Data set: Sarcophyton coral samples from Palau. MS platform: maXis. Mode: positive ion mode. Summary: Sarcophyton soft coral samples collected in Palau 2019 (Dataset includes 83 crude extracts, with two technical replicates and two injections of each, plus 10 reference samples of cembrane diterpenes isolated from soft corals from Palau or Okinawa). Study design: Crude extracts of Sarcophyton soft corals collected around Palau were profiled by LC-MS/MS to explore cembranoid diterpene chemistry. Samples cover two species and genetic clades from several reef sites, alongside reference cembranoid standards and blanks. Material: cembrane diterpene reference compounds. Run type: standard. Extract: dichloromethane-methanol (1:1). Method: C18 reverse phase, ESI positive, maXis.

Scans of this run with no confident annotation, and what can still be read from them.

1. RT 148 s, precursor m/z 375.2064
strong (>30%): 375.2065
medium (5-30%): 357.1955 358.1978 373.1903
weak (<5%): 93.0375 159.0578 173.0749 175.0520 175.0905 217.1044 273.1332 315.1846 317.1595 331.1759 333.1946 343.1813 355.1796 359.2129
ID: Mass differences fit H2O to 357.1955. Candidate ion formulas, none certain: C24H27N2O2+ 0.58. The first would be C24H26N2O2 as [M+H]+. Assuming C24H27N2O2+: fragment formulas: 357.1955 C24H25N2O+, 343.1813 C23H23N2O+, 315.1846 C22H23N2+.

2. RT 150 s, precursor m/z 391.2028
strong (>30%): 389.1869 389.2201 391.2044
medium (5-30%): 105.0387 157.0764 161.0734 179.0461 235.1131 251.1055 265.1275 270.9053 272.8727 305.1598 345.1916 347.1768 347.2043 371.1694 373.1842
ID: Tentative composition C24H27N2O3+.

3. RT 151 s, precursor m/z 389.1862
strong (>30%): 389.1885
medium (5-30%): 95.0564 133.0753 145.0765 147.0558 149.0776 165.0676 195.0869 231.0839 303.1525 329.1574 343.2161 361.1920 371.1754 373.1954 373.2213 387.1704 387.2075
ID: Mass differences fit H2O to 371.1754. By mass alone: 145.0765 C9H9N2+.

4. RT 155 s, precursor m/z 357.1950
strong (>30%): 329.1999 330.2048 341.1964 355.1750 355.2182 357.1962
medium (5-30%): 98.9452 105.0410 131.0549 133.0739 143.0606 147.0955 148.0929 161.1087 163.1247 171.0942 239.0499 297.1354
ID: Mass differences fit CO to 329.1999. By mass alone: 143.0606 C9H7N2+.

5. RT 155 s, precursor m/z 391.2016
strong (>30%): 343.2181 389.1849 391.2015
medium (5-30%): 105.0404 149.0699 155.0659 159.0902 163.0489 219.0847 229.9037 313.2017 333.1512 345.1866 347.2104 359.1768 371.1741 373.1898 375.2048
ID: Mass differences fit H2O to 373.1898, CO2 to 347.2104.

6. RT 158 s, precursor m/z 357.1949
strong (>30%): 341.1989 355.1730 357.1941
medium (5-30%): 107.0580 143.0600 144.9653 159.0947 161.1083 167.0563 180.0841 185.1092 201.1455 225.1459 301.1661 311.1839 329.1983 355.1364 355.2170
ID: Mass differences fit CO to 329.1983. By mass alone: 167.0563 C6H7N4O2+, 143.0600 C9H7N2+.

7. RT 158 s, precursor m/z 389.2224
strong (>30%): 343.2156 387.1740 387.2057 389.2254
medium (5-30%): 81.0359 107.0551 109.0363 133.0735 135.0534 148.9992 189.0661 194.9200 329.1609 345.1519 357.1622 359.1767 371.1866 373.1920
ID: Mass differences fit CH2O2 to 343.2156.

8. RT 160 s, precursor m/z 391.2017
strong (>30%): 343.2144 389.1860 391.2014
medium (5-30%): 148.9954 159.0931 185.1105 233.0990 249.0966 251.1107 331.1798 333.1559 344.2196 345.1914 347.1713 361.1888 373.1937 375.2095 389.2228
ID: Mass differences fit C2H4O2 to 331.1798.

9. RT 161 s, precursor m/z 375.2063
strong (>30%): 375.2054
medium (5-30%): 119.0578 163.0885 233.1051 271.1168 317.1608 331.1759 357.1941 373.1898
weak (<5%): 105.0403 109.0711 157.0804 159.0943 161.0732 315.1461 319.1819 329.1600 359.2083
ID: Mass differences fit H2O to 357.1941.

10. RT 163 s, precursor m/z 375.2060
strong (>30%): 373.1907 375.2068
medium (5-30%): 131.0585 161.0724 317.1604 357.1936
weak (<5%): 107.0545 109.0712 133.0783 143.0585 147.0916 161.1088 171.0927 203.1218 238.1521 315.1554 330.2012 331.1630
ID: Mass differences fit H2O to 357.1936. By mass alone: 147.0916 C9H11N2+.

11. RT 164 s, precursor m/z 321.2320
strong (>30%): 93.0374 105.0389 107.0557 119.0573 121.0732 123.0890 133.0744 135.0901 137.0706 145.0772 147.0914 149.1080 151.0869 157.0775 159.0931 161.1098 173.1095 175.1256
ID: By mass alone: 147.0914 C9H11N2+.

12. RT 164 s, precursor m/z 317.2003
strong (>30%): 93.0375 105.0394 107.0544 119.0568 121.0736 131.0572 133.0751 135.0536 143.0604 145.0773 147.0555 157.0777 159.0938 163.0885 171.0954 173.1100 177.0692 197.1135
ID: By mass alone: 143.0604 C9H7N2+.

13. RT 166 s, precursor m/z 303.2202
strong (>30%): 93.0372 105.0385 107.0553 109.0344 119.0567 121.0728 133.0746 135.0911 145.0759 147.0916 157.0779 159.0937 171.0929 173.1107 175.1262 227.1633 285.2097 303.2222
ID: Mass differences fit H2O to 285.2097.

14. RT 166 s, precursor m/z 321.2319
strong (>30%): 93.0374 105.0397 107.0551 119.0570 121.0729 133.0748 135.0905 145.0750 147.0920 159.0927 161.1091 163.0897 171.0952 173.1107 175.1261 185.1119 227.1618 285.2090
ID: Mass differences fit 2 H2O to 285.2090. By mass alone: 147.0920 C9H11N2+.

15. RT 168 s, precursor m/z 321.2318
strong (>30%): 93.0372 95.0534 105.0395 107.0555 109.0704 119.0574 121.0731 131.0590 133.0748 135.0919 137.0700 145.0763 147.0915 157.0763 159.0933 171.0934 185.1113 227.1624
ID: By mass alone: 157.0763 C10H9N2+, 147.0915 C9H11N2+, 145.0763 C9H9N2+, 135.0919 C8H11N2+.

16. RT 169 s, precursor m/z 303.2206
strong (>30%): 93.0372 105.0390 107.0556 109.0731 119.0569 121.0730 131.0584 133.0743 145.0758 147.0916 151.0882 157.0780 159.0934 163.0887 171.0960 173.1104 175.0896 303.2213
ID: No confident match or formula.

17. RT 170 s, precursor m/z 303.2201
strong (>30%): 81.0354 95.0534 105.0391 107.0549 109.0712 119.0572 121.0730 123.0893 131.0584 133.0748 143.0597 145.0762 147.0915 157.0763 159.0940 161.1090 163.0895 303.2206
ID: By mass alone: 157.0763 C10H9N2+.

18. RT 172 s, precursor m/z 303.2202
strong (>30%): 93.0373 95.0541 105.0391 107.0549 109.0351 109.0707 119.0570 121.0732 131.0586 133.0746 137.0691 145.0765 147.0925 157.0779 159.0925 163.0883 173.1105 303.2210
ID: By mass alone: 145.0765 C9H9N2+.

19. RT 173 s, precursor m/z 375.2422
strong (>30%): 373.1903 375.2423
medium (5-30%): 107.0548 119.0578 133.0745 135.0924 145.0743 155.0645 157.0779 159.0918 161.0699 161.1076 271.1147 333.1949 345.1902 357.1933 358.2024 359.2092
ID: Mass differences fit C3H6 to 333.1949. By mass alone: 161.1076 C10H13N2+.

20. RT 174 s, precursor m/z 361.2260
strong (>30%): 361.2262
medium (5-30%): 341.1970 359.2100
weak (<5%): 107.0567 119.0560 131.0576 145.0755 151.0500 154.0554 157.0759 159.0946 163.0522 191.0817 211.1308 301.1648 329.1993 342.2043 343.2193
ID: Mass differences fit CH4O to 329.1993. By mass alone: 145.0755 C9H9N2+.

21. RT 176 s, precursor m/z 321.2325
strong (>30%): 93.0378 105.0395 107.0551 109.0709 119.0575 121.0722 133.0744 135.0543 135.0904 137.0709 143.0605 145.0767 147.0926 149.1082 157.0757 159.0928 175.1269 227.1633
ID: By mass alone: 157.0757 C10H9N2+, 143.0605 C9H7N2+.

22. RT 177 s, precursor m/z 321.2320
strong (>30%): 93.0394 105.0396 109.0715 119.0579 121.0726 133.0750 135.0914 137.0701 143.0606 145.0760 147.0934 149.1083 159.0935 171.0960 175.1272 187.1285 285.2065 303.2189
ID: By mass alone: 145.0760 C9H9N2+, 143.0606 C9H7N2+, 135.0914 C8H11N2+.

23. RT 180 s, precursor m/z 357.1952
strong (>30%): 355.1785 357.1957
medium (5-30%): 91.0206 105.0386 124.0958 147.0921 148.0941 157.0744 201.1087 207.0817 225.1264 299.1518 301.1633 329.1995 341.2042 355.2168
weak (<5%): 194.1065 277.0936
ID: Mass differences fit CO to 329.1995. By mass alone: 147.0921 C9H11N2+.

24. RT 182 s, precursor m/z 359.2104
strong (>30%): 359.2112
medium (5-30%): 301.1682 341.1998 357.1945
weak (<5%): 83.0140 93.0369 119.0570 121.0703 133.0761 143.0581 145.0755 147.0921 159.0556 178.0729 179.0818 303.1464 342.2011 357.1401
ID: Mass differences fit H2O to 341.1998, C4H8 to 303.1464. By mass alone: 147.0921 C9H11N2+, 145.0755 C9H9N2+, 133.0761 C8H9N2+. Candidate ion formulas, none certain: C17H32N2O4P+ 0.11.

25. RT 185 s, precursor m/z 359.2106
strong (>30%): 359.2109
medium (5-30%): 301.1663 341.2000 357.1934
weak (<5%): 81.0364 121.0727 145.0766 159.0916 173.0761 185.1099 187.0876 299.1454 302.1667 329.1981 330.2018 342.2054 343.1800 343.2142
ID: Mass differences fit H2O to 341.2000.
